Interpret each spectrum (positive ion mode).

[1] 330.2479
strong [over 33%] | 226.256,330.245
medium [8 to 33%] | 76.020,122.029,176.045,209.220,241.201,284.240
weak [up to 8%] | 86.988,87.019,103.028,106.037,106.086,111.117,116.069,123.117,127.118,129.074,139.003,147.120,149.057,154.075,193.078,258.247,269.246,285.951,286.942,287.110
Small ions: 111.117 C8H15+, 106.086 C4H12NO2+. Ranked ion formulas (unconfirmed): C18H36NO2S+, score 0.19. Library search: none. tR 279 s.

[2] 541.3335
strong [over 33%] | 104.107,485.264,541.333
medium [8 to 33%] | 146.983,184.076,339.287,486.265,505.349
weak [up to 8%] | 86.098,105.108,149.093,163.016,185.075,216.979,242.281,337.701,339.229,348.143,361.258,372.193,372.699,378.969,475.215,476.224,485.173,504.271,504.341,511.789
Small ions: 104.107 C5H14NO+, 86.098 C5H12N+. Often a marker: 104.107 (choline); isomers are possible. No confident formula. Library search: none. tR 260 s.

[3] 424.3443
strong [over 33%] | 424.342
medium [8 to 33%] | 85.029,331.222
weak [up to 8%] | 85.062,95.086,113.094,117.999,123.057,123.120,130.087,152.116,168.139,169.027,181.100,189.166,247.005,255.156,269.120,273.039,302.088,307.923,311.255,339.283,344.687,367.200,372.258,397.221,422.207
Ion formula probably C25H46NO4+. A better scan would help confirm this. tR 255 s.

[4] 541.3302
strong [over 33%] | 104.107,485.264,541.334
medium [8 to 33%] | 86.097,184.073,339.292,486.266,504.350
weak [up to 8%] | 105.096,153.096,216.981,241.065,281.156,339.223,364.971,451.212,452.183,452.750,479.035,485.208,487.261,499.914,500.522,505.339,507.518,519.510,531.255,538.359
Small ions: 104.107 C5H14NO+, 86.097 C5H12N+. Often a marker: 104.107 (choline); isomers are possible. No confident formula. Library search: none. tR 261 s.

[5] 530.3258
strong [over 33%] | 389.306 [C25H41O3+ (C2H8NO4P lost)],530.326 [C27H49NO7P+ precursor]
medium [8 to 33%] | 390.305 [C24H40NO3+ (C3H9O4P lost)],512.317 [C27H47NO6P+ (H2O lost)]
weak [up to 8%] | 81.070,98.983,109.105,117.068,119.087,120.093,131.087 [C10H11+],154.948,155.015,161.131,198.054,203.184,216.063 [C5H15NO6P+],217.194,218.070,305.038,358.305,391.318,420.215 [C19H35NO7P+ (C8H14 lost)],487.278,489.256,513.316,527.344,527.379
Tentatively the lipid LPE 22:4 (C27H48NO7P, [M+H]+). tR 264 s.

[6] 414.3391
strong [over 33%] | 414.337 [C27H44NO2+ precursor]
medium [8 to 33%] | 81.068 [C6H9+],119.086 [C9H11+],355.268 [C24H35O2+ (C3H9N lost)]
weak [up to 8%] | 81.034 [C5H5O+],95.086 [C7H11+],107.086 [C8H11+],117.071 [C9H9+],123.118 [C9H15+],129.069,130.080,131.084,135.077,163.114 [C11H15O+],167.086 [C13H11+],193.995,210.134,238.029,259.122,264.994,304.023,310.158,317.222,322.116,324.113,356.270,362.209,395.139
Ion formula probably C27H44NO2+. tR 270 s.
Ranked candidates for C27H43NO2 [M+H]+: Rubijervine, CC1CCC2C(C)C3C(CC4C5CC=C6CC(O)CCC6(C)C5CC(O)C43C)N2C1 25% | other 75%

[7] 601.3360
strong [over 33%] | 341.306 [C21H41O3+]
medium [8 to 33%] | 121.106,342.308,415.321,447.117
weak [up to 8%] | 123.060,126.055,126.098,171.112,179.185,184.178,223.206 [C15H27O+],228.998 [C8H5O8+],252.270,307.950,343.324 [C21H43O3+],375.129,392.995,404.242,424.033,478.343,522.433,530.936,531.885,557.603,582.289,583.332 [C27H52O11P+ (H2O lost)],599.179
Tentatively the lipid LPI 18:0 (C27H53O12P, [M+H]+). tR 276 s.

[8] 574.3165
strong [over 33%] | 184.075,389.304 [C25H41O3+ (C3H8NO6P lost)],574.314 [C28H49NO9P+ precursor]
medium [8 to 33%] | 88.040 [C3H6NO2+],98.986 [H4O4P+],106.050 [C3H8NO3+],124.999 [C2H6O4P+],155.008,173.023,315.270 [C22H35O+],390.309,556.314,572.379
weak [up to 8%] | 104.110,136.936,145.101 [C11H13+],287.244,308.880,342.917,402.282 [C21H41NO4P+ (C7H8O5 lost)],403.313,469.266 [C28H37O6+ (H12NO3P lost)],487.276,508.550,552.786,552.836,554.325,571.857
Probably LPS 22:4, C28H48NO9P, as [M+H]+. tR 260 s.

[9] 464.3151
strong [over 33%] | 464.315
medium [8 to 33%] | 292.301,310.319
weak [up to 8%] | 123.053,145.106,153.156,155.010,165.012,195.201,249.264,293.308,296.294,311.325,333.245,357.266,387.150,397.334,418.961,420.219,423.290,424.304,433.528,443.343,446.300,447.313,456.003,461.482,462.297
Ion formula C23H47NO6P+; adduct and structure open. A better scan would help confirm this. tR 267 s.

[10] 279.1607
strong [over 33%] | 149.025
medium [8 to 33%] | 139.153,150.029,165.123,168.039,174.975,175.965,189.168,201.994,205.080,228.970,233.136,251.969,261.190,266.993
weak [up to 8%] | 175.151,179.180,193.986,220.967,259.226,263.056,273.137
Likely formula C16H22O4 ([M+H]+, ion C16H23O4+). Some main peaks are unassigned, so the spectrum may be mixed. tR 280 s.

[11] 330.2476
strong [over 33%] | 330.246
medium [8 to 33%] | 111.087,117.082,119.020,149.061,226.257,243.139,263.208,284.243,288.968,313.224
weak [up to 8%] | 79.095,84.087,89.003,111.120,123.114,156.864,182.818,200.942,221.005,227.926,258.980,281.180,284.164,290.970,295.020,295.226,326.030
Losses from the precursor: NH3 to 313.224, CH2O2 to 284.243. Ranked ion formulas (unconfirmed): C18H36NO2S+, score 0.10. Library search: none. tR 278 s.

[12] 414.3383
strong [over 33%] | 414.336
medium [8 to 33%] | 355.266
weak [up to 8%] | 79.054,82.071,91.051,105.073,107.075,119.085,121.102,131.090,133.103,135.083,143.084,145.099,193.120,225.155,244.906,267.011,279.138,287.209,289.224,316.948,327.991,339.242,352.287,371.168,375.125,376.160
Ion formula probably C27H44NO2+. tR 271 s.

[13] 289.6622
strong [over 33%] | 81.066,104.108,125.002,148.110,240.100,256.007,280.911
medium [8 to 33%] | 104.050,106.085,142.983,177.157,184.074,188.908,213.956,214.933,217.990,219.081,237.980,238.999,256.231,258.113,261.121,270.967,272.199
No confident formula. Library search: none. tR 259 s.

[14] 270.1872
strong [over 33%] | 242.193 [C17H24N+ (CO lost)],270.186 [C18H24NO+ precursor]
medium [8 to 33%] | 184.115 [C13H14N+ (C5H10O lost)],200.144 [C14H18N+ (C4H6O lost)],214.164,243.195
weak [up to 8%] | 114.962,144.080 [C10H10N+ (C8H14O lost)],150.917,151.151 [C11H19+ (C7H5NO lost)],156.080 [C11H10N+ (C7H14O lost)],165.032,167.078,168.083 [C12H10N+ (C6H14O lost)],170.102,171.112,172.112 [C12H14N+ (C6H10O lost)],185.117,199.136,212.133,213.144,225.121,244.032,244.272,253.005,254.220,254.256,268.291
Likely formula C18H23NO ([M+H]+, ion C18H24NO+). tR 280 s.

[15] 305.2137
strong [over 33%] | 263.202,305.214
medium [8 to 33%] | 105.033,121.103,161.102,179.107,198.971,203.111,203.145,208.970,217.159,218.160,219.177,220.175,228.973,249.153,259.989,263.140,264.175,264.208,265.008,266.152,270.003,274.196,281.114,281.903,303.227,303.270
Ion formula C19H29O3+; adduct and structure open. A better scan would help confirm this. tR 257 s.

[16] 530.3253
strong [over 33%] | 389.309 [C25H41O3+ (C2H8NO4P lost)],530.325 [C27H49NO7P+ precursor]
medium [8 to 33%] | 104.103,216.068 [C12H10NO3+],358.302,390.309,512.310
weak [up to 8%] | 91.054 [C7H7+],93.070 [C7H9+],149.096 [C10H13O+],171.127,184.075,207.116,231.174 [C16H23O+],249.999,280.010,290.130,299.039,320.094 [C12H19NO7P+],391.324 [C25H43O3+ (C2H6NO4P lost)],442.223,451.510,468.709,469.270 [C25H42O6P+ (C2H7NO lost)],478.447,479.573,510.265,527.375
Ion formula probably C27H49NO7P+. Class: Glycerophospholipids. tR 262 s.

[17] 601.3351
strong [over 33%] | 341.308 [C21H41O3+]
medium [8 to 33%] | 341.270 [C20H37O4+],342.315,415.323
weak [up to 8%] | 85.104,89.050,95.086,144.069,149.136,267.272 [C18H35O+],285.281 [C18H37O2+],289.077,292.108,424.044,453.157,453.340,486.561,497.175,525.479,536.744,537.154,549.683,556.121,567.231,570.045,570.988,583.367,598.221
Probably LPI 18:0, C27H53O12P, as [M+H]+. tR 277 s.

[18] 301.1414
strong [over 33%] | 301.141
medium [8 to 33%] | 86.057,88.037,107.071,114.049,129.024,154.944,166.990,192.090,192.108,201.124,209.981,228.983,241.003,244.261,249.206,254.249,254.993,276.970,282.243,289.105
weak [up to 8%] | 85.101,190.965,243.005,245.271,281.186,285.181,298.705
Ion formula probably C16H22NaO4+. Another ion of the same compound would help confirm this. tR 279 s.

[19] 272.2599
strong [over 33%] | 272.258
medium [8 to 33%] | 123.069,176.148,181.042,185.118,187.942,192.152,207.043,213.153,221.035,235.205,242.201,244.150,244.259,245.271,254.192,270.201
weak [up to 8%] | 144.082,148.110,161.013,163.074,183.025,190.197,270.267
Ion formula probably C16H34NO2+. A better scan would help confirm this. Some main peaks are unassigned, so the spectrum may be mixed. tR 278 s.

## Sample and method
Organism: Mus musculus
MS platform: Bruker impact HD (Q-TOF)
Time: embryonic day 17.5
Material: fetal brain
Dataset: Maternal and fetal metabolites during MIA (mouse) Streptomycin/control E17.5
